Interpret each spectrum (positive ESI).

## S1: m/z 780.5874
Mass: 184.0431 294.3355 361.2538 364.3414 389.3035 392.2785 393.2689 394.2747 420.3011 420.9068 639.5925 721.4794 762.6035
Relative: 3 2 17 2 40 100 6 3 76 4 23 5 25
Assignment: Tentative composition C45H83NO7P+. Class: Glycerophospholipids. A better scan would help confirm this. RT = 3203 s

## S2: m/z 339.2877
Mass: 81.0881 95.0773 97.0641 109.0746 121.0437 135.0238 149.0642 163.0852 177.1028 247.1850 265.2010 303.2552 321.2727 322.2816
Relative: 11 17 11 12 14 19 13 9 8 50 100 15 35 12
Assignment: The ion is C21H39O3+. A better scan would help confirm this. Some main peaks are unassigned, so the spectrum may be mixed. RT = 3204 s

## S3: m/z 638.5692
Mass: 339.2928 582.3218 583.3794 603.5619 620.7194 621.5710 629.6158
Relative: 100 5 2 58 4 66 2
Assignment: Tentative composition C39H76NO5+. RT = 3205 s

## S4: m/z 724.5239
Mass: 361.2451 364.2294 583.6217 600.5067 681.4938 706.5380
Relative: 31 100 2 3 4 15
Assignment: The ion is C41H75NO7P+. A better scan would help confirm this. RT = 3206 s

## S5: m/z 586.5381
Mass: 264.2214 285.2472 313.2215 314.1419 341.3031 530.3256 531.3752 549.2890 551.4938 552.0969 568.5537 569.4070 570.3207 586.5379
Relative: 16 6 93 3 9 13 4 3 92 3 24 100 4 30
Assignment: Tentative composition C35H72NO5+. A better scan would help confirm this. Some main peaks are unassigned, so the spectrum may be mixed. RT = 3213 s

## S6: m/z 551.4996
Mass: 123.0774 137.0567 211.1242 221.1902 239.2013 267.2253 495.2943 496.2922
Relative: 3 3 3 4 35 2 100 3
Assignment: Tentative composition C35H67O4+. A better scan would help confirm this. RT = 3215 s

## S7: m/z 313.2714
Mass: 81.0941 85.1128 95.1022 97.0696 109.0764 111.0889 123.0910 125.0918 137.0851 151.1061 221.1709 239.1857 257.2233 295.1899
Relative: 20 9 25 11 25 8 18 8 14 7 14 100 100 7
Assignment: Tentative composition C19H37O3+. A better scan would help confirm this. Some main peaks are unassigned, so the spectrum may be mixed. RT = 3216 s

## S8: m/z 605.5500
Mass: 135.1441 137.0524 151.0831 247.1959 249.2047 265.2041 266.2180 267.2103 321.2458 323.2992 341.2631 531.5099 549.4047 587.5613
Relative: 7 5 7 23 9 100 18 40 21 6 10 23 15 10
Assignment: Tentative composition C39H73O4+. A better scan would help confirm this. RT = 3217 s

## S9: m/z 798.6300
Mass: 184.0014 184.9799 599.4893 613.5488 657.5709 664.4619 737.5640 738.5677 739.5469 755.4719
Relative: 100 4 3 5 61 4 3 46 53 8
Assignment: Tentative composition C46H89NO7P+. A better scan would help confirm this. RT = 3218 s

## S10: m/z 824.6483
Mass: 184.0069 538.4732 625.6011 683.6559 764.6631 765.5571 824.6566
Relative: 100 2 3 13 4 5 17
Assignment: Likely the lipid PC O-40:4 (C48H90NO7P, [M+H]+). A better scan would help confirm this. RT = 3230 s

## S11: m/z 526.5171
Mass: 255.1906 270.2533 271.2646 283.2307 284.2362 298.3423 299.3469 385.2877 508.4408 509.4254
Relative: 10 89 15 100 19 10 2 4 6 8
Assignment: Tentative composition C33H68NO3+. A better scan would help confirm this. RT = 3232 s

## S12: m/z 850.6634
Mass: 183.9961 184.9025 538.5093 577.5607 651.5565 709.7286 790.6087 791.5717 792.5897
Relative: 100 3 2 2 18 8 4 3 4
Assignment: Tentative composition C50H93NO7P+. A better scan would help confirm this. RT = 3236 s

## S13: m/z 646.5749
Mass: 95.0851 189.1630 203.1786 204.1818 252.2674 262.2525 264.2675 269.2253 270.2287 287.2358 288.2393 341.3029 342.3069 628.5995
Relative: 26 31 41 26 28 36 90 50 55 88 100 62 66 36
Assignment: Tentative composition C41H76NO4+. RT = 3238 s

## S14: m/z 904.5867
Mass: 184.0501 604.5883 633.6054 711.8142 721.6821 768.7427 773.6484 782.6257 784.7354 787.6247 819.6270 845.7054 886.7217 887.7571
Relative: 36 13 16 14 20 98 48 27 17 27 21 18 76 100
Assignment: Tentative composition C47H87NO13P+. Some main peaks are unassigned, so the spectrum may be mixed. RT = 3244 s

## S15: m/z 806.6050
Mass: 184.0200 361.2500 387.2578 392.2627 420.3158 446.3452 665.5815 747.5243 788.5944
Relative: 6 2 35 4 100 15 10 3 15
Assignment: The ion is C47H85NO7P+. A better scan would help confirm this. RT = 3246 s

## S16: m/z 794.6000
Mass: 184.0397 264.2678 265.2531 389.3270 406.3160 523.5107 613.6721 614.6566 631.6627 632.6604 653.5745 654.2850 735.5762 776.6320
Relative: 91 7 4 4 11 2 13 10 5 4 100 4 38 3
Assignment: Tentative composition C46H85NO7P+. A better scan would help confirm this. RT = 3248 s

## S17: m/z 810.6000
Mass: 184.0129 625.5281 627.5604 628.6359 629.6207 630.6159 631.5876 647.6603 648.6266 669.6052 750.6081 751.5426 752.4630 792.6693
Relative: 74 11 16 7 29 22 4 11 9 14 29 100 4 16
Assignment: Tentative composition C46H85NO8P+. A better scan would help confirm this. RT = 3249 s

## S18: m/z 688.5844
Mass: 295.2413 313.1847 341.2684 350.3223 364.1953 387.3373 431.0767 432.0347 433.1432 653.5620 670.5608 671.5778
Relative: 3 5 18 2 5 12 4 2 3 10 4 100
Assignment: Tentative composition C43H78NO5+. Some main peaks are unassigned, so the spectrum may be mixed. RT = 3262 s

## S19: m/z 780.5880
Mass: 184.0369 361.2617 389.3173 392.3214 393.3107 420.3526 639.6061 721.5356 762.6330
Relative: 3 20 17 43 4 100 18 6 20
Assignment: Tentative composition C45H83NO7P+. A better scan would help confirm this. RT = 3266 s

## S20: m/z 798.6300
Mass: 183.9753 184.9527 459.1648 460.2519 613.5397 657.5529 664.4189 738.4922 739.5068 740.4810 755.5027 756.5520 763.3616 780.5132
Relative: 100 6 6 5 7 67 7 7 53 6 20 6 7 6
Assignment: Tentatively the lipid PE O-39:0 (C44H90NO7P, [M+Na]+). This ion alone may not settle the call. RT = 3282 s

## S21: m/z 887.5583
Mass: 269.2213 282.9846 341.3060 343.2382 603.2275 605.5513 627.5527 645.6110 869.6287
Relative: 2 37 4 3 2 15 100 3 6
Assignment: Tentatively the lipid PI 38:4 (C47H83O13P, [M+H]+). A better scan would help confirm this. RT = 3284 s

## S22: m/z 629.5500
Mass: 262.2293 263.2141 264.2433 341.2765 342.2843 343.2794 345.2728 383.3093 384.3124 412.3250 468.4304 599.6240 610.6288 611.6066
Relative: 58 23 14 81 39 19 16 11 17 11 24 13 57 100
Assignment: Tentative composition C41H73O4+. A better scan would help confirm this. Some main peaks are unassigned, so the spectrum may be mixed. RT = 3289 s

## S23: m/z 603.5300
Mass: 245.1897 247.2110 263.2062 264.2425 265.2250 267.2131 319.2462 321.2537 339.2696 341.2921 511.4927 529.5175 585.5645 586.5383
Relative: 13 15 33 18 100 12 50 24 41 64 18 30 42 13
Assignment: Tentative composition C39H71O4+. A better scan would help confirm this. Some main peaks are unassigned, so the spectrum may be mixed. RT = 3290 s

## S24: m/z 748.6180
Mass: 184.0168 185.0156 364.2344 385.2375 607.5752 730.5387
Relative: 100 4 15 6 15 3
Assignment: Tentative composition C42H87NO7P+. A better scan would help confirm this. RT = 3307 s

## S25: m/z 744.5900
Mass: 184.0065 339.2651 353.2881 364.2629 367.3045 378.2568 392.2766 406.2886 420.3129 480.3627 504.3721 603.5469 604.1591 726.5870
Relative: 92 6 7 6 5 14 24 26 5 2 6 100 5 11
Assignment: Tentative composition C42H83NO7P+. A better scan would help confirm this. RT = 3311 s

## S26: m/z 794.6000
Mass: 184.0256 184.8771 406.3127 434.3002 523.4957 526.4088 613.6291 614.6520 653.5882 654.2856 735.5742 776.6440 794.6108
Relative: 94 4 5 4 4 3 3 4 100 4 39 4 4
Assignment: Tentative composition C46H85NO7P+. A better scan would help confirm this. RT = 3313 s

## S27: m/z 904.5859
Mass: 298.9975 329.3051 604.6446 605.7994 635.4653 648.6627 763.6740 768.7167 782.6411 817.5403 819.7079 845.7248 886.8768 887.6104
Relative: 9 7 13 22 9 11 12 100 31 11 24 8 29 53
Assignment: Tentative composition C47H87NO13P+. Some main peaks are unassigned, so the spectrum may be mixed. RT = 3315 s

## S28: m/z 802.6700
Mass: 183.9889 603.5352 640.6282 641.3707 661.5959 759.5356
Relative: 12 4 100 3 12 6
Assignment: Tentative composition C46H92NO9+. A better scan would help confirm this. RT = 3324 s

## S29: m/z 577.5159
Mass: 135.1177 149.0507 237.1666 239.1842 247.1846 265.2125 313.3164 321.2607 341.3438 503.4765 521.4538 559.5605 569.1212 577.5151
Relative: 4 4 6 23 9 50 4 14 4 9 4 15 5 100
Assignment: Tentative composition C37H69O4+. A better scan would help confirm this. Some main peaks are unassigned, so the spectrum may be mixed. RT = 3326 s

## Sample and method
Organism or sample type: Homo sapiens
Mass spectrometer: LTQ Orbitrap Velos
Preparation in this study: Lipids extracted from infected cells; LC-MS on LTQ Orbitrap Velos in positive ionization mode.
Sample metadata: strain: 2B4; treatment: icSARS-CoV infection; material: cells; method: lipidomics, positive ionization, LTQ Orbitrap Velos; dose: MOI 5; time: 0 h post-infection
Dataset: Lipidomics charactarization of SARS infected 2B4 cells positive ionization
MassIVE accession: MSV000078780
